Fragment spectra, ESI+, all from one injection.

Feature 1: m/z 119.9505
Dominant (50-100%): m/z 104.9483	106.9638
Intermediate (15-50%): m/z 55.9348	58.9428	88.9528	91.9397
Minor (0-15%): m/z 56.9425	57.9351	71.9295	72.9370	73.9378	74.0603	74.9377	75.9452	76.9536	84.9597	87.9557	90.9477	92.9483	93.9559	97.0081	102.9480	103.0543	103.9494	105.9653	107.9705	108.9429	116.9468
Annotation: Reads as inorganic or metal-containing ion. The spectrum may be mixed. RT 661 s. Collision energy 32.

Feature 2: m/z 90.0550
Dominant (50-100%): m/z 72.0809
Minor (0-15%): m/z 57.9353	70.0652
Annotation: Best ion formula, uncertain: C3H8NO2+. Some main peaks are unassigned, so the spectrum may be mixed. The spectrum may be mixed. RT 662 s. Collision energy 32.

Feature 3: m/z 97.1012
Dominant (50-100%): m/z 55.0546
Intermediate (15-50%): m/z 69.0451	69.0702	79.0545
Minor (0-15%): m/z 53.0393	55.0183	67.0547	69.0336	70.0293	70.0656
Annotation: Mass differences fit C3H6 to 55.0546. Fragments with one fitting formula: 69.0702 C5H9+, 67.0547 C5H7+, 55.0546 C4H7+. The spectrum may be mixed. RT 662 s. Collision energy 32.

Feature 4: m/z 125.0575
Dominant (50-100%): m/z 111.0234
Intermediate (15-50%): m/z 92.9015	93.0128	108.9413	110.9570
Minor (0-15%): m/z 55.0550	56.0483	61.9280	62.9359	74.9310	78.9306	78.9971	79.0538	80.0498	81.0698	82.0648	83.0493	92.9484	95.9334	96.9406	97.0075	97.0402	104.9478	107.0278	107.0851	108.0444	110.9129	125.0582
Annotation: No annotation. The spectrum may be mixed. RT 662 s. Collision energy 32.

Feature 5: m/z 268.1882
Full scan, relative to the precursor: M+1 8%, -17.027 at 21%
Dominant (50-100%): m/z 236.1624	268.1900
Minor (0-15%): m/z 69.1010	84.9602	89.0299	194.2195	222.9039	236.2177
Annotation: Best ion formula, uncertain: C13H27NNaO3+. A better scan would help confirm this. RT 663 s. Collision energy 32.
Annotated peaks: 236.1624: C12H23NNaO2+ loss of CH4O; 268.1900: C13H27NNaO3+ precursor

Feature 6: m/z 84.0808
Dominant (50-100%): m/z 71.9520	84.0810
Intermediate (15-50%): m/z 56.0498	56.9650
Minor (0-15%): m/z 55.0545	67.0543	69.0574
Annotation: The ion is C5H10N+. The spectrum may be mixed. RT 662 s. Collision energy 32.

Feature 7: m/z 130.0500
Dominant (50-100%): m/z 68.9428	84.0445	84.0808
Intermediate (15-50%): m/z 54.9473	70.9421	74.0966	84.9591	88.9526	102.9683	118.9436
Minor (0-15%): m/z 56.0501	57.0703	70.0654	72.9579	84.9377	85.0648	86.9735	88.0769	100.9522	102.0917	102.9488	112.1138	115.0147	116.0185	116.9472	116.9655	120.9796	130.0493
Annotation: The ion is C5H8NO3+. A better scan would help confirm this. Some main peaks are unassigned, so the spectrum may be mixed. The spectrum may be mixed. RT 663 s. Collision energy 32.

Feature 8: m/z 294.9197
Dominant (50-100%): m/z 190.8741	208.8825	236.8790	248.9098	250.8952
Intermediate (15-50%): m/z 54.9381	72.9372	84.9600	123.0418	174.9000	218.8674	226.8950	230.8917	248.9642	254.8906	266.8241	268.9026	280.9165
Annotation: Reads as inorganic or metal-containing ion. RT 663 s. Collision energy 32.

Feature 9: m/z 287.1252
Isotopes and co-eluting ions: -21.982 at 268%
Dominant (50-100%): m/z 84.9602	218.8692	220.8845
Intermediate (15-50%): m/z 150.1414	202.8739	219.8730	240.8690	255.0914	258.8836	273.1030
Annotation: The ion is C15H20NaO4+. This ion alone may not settle the call. Some main peaks are unassigned, so the spectrum may be mixed. RT 661 s. Collision energy 32.

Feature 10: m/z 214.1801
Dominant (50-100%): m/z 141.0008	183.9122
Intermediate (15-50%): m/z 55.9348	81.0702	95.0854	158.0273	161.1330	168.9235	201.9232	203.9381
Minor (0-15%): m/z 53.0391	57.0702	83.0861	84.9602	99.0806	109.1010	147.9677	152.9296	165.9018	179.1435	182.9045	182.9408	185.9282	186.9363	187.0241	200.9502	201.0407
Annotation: Ion C12H24NO2+, likely [M+NH4]+ of C12H20O2; structure open. Some main peaks are unassigned, so the spectrum may be mixed. The spectrum may be mixed. RT 663 s. Collision energy 32.

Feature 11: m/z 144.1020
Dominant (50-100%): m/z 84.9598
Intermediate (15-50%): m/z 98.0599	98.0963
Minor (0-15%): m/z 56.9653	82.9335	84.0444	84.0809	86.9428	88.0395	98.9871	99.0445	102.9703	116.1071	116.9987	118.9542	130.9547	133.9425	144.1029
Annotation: The ion is C7H14NO2+. Some main peaks are unassigned, so the spectrum may be mixed. The spectrum may be mixed. RT 662 s. Collision energy 32.

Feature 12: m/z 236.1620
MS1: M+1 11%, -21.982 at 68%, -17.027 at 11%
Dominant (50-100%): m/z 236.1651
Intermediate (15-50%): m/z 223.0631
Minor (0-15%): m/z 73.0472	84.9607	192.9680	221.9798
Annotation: Reads as siloxane background ion. A better scan would help confirm this. RT 663 s. Collision energy 32.

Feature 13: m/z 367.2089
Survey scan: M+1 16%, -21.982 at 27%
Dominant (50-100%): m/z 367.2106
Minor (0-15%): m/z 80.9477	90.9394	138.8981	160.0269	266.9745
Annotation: Best ion formula, uncertain: C18H32NaO6+. A better scan would help confirm this. RT 661 s. Collision energy 32.

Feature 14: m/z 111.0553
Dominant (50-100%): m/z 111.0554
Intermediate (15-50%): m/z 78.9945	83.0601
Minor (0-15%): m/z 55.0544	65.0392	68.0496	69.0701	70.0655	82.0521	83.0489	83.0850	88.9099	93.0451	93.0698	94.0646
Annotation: Ion C5H7N2O+, likely [M+H]+ of C5H6N2O; structure open. The spectrum may be mixed. RT 661 s. Collision energy 32.

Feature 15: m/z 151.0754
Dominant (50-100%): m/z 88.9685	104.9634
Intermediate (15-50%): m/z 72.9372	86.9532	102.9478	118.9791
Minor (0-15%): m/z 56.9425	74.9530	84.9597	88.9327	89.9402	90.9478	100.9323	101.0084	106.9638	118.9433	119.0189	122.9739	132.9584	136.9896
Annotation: Best ion formula, uncertain: C9H11O2+. May be an in-source fragment. Some main peaks are unassigned, so the spectrum may be mixed. The spectrum may be mixed. RT 661 s. Collision energy 32.

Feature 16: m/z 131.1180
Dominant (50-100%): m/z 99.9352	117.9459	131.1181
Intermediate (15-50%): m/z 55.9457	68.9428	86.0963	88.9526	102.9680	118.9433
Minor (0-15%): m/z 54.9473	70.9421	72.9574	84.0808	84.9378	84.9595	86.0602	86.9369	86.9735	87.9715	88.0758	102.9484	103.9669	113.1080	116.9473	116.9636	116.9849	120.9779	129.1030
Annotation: Reads as inorganic or metal-containing ion. The spectrum may be mixed. RT 662 s. Collision energy 32.

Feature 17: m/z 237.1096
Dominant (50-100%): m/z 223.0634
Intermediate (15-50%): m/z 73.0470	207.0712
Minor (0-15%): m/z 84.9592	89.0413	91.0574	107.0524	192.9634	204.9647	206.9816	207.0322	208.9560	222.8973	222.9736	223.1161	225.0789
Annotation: Reads as siloxane background ion. The spectrum may be mixed. RT 663 s. Collision energy 32.

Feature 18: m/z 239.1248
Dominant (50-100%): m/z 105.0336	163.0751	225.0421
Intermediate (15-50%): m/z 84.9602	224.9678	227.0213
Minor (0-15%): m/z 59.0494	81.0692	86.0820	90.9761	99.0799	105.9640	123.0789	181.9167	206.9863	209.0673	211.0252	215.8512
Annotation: Reads as siloxane background ion. A better scan would help confirm this. The spectrum may be mixed. RT 662 s. Collision energy 32.

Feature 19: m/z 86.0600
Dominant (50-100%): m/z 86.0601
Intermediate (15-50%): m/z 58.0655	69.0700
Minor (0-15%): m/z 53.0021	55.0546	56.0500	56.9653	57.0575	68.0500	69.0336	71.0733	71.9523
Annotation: Ion C4H8NO+, likely [M+H]+ of C4H7NO; structure open. The spectrum may be mixed. RT 662 s. Collision energy 32.

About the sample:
Organism: Homo sapiens
Instrument: Thermo Q Exactive HF-X Orbitrap
Run details: run type: standard; material: NIST SRM 1950 blood plasma; chromatography: Reversed phase; Acquity UPLC HSS T3 C18 (100 x 2.1mm, 1.8um)
Study: Sperm Environmental Epigenetics and Development Study (SEEDS)
